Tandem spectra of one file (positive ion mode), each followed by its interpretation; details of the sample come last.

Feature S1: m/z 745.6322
strong (>30%): 745.6356 [C47H85O6+ precursor]
medium (5-30%): 261.2196 467.4112 [C29H55O4+] 489.3912 601.5212 [C39H69O4+] 604.5432 [C39H72O4+•] 727.6213 [C47H83O5+]
weak (<5%): 313.2725 [C19H37O3+] 573.4778 743.2766
Interpretation: Best ion formula, uncertain: C47H85O6+. Estimated probability 0.59. Observed at 561 s.

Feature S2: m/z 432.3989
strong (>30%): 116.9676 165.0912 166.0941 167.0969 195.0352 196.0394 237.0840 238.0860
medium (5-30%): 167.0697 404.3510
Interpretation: No confident formula. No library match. Observed at 666 s.

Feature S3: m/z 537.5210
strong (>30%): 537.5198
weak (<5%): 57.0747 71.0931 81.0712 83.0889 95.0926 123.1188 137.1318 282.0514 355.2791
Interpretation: Small ions: 137.1318 C10H17+. No confident formula. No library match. Observed at 563 s.

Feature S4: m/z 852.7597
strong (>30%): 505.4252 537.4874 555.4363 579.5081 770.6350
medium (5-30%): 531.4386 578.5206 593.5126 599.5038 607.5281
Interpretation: Best ion formula, uncertain: C52H102NO7+. This scan alone may not settle the call. Observed at 573 s.

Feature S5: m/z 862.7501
strong (>30%): 549.4871 [C35H65O4+] 589.4818 [C37H65O5+] 845.7215 [C53H97O7+] 862.7469 [C53H100NO7+ precursor]
medium (5-30%): 277.2161 [C18H29O2+] 551.5012 [C35H67O4+] 563.4654 [C35H63O5+] 575.5029 [C37H67O4+] 617.5131 [C39H69O5+] 827.7086
Interpretation: Ion C53H100NO7+, likely [M+NH4]+ of C53H96O7; structure open. Estimated probability 0.97. Observed at 566 s.

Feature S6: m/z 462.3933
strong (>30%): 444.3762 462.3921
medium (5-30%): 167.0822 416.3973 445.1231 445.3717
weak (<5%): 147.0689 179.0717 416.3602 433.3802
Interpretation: Ion formula C29H52NO3+; adduct and structure open. This scan alone may not settle the call. Observed at 648 s.

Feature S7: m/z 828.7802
strong (>30%): 507.4388 [C32H59O4+] 529.4225 531.4391 [C34H59O4+] 561.4871 [C36H65O4+] 599.5015 601.5193 [C39H69O4+] 810.7739 [C54H100NO3+] 811.6793
medium (5-30%): 481.4235 [C30H57O4+] 625.5150
Interpretation: Best ion formula, uncertain: C54H102NO4+. Estimated probability 0.54. Observed at 582 s.

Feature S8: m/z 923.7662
strong (>30%): 923.7656 [C59H103O7+ precursor]
medium (5-30%): 277.2160 [C18H29O2+] 613.4803 [C39H65O5+] 615.4968 [C39H67O5+] 629.5481 [C41H73O4+] 641.5122 [C41H69O5+] 643.5263
weak (<5%): 601.5146 603.5317 905.7630 [C59H101O6+]
Interpretation: Best ion formula, uncertain: C59H103O7+. Another ion of the same compound would help confirm this. Estimated probability 0.74. Observed at 572 s.

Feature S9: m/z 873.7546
strong (>30%): 589.4828 [C37H65O5+] 617.5134 [C39H69O5+] 873.7520 [C55H101O7+ precursor]
medium (5-30%): 277.2170 [C18H29O2+] 545.4546 [C35H61O4+] 576.5081 577.5190 [C37H69O4+] 579.5343 [C37H71O4+] 591.4960 [C37H67O5+] 599.5005
Interpretation: Best ion formula, uncertain: C55H101O7+. Another ion of the same compound would help confirm this. Estimated probability 0.57. Observed at 584 s.

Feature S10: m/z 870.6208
strong (>30%): 523.4677 573.4864 [C37H65O4+] 597.4890 599.5051 [C39H67O4+] 853.7321
medium (5-30%): 571.4674 575.5013 [C37H67O4+] 625.5191 855.7420 867.9751
Interpretation: Best ion formula, uncertain: C48H89NO10P+. Estimated probability 0.76. Observed at 611 s.

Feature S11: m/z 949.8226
strong (>30%): 949.8090
medium (5-30%): 603.5327 605.5483 631.5644 633.5795 774.6316
weak (<5%): 577.5177 604.5328 616.4994 659.5935 [C41H80NaO4+]
Interpretation: Best ion formula, uncertain: C60H110NaO6+. Observed at 660 s.

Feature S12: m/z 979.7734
strong (>30%): 979.7723 [C63H104NaO6+ precursor]
medium (5-30%): 575.5056 [C37H67O4+] 601.5182 603.5353 625.5173 627.5341 651.5333
weak (<5%): 339.2877 [C19H40NaO3+] 577.5260 907.7831
Interpretation: Best ion formula, uncertain: C63H104NaO6+. Observed at 620 s.

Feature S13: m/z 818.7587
strong (>30%): 538.5176 [C34H68NO3+] 818.7568 [C52H100NO5+ precursor]
medium (5-30%): 493.3870 [C30H53O5+] 494.3917 604.5394 633.5782 800.7493 [C52H98NO4+]
weak (<5%): 533.4173 556.5296 [C34H70NO4+] 601.5203
Interpretation: Ion C52H100NO5+, likely [M+H]+ of C52H99NO5; structure open. This scan alone may not settle the call. Estimated probability 0.73. Observed at 556 s.
Chance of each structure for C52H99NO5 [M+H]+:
  CCCCCC=CCC=CCCCCCCCC(=O)OCCCCCCCCCCCCCCCCCC(=O)NC(CO)C(O)CCCCCCCCCCCCC (0.07)
  CCCCCC=CC=CCCCCCCCCC(=O)OC(CCCCCCCCCCCCCCC)CC(=O)NC(CO)C(O)CCCCCCCCCCCCC (0.05)
  not listed (0.88)

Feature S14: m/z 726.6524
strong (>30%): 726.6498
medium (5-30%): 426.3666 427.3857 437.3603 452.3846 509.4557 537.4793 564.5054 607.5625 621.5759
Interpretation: Best ion formula, uncertain: C44H86NO6+. The selected precursor is its M+2 isotope peak. Observed at 563 s.

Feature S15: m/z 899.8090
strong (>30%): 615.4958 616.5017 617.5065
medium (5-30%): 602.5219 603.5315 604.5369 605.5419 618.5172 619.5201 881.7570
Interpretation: Best ion formula, uncertain: C58H107O6+. Observed at 564 s.

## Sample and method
Species named by the depositors: Homo sapiens/Rattus norvegicus
Study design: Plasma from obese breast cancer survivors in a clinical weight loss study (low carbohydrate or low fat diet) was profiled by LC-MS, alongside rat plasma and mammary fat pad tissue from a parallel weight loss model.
Method: QTOF positive mode
Project: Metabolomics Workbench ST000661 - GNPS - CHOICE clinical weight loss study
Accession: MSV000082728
